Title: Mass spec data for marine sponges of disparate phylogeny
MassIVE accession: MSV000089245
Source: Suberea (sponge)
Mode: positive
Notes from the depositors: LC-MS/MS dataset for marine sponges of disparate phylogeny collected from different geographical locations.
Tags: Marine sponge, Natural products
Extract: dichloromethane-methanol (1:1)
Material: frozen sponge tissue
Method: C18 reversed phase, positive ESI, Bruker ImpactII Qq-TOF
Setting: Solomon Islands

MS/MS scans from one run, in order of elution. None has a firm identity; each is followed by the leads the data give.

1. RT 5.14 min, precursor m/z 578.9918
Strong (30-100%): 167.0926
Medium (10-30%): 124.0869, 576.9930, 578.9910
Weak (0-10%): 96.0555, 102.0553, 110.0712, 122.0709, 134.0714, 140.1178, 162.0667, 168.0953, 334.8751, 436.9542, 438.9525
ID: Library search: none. No formula scored well. By mass alone: 124.0869 C6H10N3+, 110.0712 C5H8N3+.

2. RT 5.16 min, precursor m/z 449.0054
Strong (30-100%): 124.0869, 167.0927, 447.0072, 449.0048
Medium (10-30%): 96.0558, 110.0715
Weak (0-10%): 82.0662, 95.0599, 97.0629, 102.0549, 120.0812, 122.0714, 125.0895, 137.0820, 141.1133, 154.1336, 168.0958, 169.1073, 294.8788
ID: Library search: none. No formula scored well. By mass alone: 124.0869 C6H10N3+, 96.0558 C4H6N3+.

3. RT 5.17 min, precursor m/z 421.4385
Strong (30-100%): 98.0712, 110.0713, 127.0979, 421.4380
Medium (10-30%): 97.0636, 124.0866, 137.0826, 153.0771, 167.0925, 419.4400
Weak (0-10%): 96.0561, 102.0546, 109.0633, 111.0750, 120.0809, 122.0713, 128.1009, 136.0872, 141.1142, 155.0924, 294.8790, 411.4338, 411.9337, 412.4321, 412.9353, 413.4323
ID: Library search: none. No formula scored well. By mass alone: 153.0771 C6H9N4O+, 127.0979 C5H11N4+, 124.0866 C6H10N3+, 122.0713 C6H8N3+, 110.0713 C5H8N3+, 98.0712 C4H8N3+.

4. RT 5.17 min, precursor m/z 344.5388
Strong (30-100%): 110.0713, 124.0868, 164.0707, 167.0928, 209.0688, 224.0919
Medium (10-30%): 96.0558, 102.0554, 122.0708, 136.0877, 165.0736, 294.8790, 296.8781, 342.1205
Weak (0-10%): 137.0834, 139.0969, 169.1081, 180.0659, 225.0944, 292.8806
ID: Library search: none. No formula scored well. By mass alone: 124.0868 C6H10N3+, 122.0708 C6H8N3+, 110.0713 C5H8N3+, 102.0554 C4H8NO2+, 96.0558 C4H6N3+.

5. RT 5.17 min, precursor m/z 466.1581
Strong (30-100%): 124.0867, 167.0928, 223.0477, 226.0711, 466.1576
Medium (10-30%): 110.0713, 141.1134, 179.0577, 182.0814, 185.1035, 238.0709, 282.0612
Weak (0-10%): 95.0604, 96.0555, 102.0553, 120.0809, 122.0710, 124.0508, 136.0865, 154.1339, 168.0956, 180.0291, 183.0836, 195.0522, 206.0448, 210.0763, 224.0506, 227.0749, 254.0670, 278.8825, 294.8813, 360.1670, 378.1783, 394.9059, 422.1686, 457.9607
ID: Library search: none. Tentative formulas, best first: C20H28N5O4S2+ (score 0.12, explains 97%). By mass alone: 154.1339 C8H16N3+, 141.1134 C6H13N4+, 124.0867 C6H10N3+, 122.0710 C6H8N3+, 120.0809 C8H10N+, 110.0713 C5H8N3+, 102.0553 C4H8NO2+, 96.0555 C4H6N3+, 95.0604 C5H7N2+.

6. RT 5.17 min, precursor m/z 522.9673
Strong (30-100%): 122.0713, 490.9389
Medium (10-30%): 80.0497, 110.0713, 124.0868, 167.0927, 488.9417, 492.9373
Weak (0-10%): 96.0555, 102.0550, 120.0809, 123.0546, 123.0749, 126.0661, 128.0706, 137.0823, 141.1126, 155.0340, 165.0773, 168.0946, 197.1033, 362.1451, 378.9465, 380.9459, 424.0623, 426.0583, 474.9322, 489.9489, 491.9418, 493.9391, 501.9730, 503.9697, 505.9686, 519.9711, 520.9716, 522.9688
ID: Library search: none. No formula scored well. Mass differences fit CH4O to 490.9389. By mass alone: 137.0823 C6H9N4+, 124.0868 C6H10N3+, 122.0713 C6H8N3+, 110.0713 C5H8N3+, 96.0555 C4H6N3+, 80.0497 C5H6N+.

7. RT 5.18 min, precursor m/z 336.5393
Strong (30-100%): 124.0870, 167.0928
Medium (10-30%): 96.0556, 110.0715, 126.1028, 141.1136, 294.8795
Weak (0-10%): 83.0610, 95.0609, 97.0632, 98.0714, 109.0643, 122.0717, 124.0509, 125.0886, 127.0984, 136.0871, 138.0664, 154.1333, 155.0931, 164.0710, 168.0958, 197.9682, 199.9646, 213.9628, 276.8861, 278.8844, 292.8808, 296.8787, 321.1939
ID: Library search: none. No formula scored well. By mass alone: 124.0870 C6H10N3+, 96.0556 C4H6N3+.

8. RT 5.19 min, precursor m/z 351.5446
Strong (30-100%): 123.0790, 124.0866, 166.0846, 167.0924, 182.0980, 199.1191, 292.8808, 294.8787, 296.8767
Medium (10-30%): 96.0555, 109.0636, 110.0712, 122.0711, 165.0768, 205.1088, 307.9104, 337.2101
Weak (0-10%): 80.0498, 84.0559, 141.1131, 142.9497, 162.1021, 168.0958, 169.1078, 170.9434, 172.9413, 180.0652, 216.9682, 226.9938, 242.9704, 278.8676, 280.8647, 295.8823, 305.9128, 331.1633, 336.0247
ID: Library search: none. No formula scored well. By mass alone: 141.1131 C6H13N4+, 124.0866 C6H10N3+, 122.0711 C6H8N3+, 110.0712 C5H8N3+, 96.0555 C4H6N3+, 80.0498 C5H6N+.

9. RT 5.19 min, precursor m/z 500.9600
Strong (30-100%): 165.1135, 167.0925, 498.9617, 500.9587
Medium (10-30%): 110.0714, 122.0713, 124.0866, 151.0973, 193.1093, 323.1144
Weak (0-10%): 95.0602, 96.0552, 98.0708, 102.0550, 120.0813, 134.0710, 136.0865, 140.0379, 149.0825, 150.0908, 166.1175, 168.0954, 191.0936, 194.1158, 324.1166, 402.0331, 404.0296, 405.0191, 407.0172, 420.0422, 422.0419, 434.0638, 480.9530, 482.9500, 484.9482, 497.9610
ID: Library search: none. No formula scored well. Mass differences fit HF to 480.9530. By mass alone: 165.1135 C8H13N4+, 151.0973 C7H11N4+, 150.0908 C9H12NO+, 136.0865 C7H10N3+, 134.0710 C7H8N3+, 124.0866 C6H10N3+, 122.0713 C6H8N3+, 110.0714 C5H8N3+, 102.0550 C4H8NO2+, 98.0708 C4H8N3+, 96.0552 C4H6N3+, 95.0602 C5H7N2+.

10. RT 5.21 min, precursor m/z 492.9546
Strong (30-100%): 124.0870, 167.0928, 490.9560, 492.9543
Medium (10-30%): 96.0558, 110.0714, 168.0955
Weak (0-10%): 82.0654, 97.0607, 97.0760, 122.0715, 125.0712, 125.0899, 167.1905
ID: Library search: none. No formula scored well. By mass alone: 124.0870 C6H10N3+, 110.0714 C5H8N3+, 96.0558 C4H6N3+.

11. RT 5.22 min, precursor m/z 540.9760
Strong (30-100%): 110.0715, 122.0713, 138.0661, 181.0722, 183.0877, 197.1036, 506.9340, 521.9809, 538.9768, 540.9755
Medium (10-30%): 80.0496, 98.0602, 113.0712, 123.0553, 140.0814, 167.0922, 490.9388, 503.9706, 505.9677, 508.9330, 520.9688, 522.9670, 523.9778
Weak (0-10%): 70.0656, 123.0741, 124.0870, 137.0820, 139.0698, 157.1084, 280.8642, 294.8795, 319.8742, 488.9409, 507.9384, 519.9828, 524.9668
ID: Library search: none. No formula scored well. Mass differences fit HF to 520.9688. By mass alone: 157.1084 C6H13N4O+, 140.0814 C6H10N3O+, 138.0661 C6H8N3O+, 137.0820 C6H9N4+, 124.0870 C6H10N3+, 123.0553 C6H7N2O+, 122.0713 C6H8N3+, 113.0712 C5H9N2O+, 98.0602 C5H8NO+, 80.0496 C5H6N+, 70.0656 C4H8N+.

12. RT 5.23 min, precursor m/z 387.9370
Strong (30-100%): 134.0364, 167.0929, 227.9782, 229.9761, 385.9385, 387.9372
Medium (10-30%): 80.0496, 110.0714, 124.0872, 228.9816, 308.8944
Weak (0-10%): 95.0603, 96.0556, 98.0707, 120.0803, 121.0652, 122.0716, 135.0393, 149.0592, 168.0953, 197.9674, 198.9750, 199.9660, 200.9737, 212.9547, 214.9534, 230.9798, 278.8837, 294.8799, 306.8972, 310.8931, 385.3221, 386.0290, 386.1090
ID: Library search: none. No formula scored well. By mass alone: 110.0714 C5H8N3+, 96.0556 C4H6N3+, 80.0496 C5H6N+.

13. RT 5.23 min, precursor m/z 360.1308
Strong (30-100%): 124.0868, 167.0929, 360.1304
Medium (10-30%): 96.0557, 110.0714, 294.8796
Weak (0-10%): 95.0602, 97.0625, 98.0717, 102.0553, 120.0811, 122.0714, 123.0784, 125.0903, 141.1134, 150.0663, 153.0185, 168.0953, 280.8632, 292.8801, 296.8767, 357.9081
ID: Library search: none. Tentative formulas, best first: C16H18N5O5+ (score 0.17, explains 70%). By mass alone: 141.1134 C6H13N4+, 124.0868 C6H10N3+, 122.0714 C6H8N3+, 120.0811 C8H10N+, 110.0714 C5H8N3+, 102.0553 C4H8NO2+, 96.0557 C4H6N3+, 95.0602 C5H7N2+.

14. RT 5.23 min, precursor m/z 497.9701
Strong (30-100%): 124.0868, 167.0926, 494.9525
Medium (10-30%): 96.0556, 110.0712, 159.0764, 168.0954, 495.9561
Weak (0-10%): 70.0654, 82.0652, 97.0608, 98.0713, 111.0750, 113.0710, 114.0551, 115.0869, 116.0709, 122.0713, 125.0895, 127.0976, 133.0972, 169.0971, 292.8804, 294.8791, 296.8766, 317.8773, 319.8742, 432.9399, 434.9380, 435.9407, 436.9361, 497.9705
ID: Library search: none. No formula scored well. By mass alone: 159.0764 C6H11N2O3+, 124.0868 C6H10N3+, 113.0710 C5H9N2O+, 110.0712 C5H8N3+, 96.0556 C4H6N3+, 70.0654 C4H8N+.

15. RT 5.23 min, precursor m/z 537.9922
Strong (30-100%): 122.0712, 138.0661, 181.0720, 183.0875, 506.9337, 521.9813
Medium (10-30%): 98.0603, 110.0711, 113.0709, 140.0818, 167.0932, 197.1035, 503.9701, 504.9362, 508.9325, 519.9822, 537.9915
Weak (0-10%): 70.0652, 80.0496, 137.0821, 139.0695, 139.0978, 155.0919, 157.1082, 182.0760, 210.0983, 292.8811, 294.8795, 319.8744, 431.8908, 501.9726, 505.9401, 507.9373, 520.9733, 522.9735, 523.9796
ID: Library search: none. No formula scored well. Mass differences fit H2O to 519.9822. By mass alone: 157.1082 C6H13N4O+, 155.0919 C6H11N4O+, 140.0818 C6H10N3O+, 139.0978 C6H11N4+, 138.0661 C6H8N3O+, 137.0821 C6H9N4+, 122.0712 C6H8N3+, 113.0709 C5H9N2O+, 110.0711 C5H8N3+, 98.0603 C5H8NO+, 80.0496 C5H6N+, 70.0652 C4H8N+.

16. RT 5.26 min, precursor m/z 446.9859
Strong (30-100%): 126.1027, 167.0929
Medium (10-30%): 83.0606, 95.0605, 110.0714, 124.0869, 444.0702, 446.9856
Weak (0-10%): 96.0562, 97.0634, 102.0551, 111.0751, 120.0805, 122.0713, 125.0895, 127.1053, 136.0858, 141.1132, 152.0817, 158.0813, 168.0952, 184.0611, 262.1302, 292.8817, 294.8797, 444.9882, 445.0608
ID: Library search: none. No formula scored well. By mass alone: 126.1027 C6H12N3+, 124.0869 C6H10N3+, 110.0714 C5H8N3+, 102.0551 C4H8NO2+, 95.0605 C5H7N2+, 83.0606 C4H7N2+.
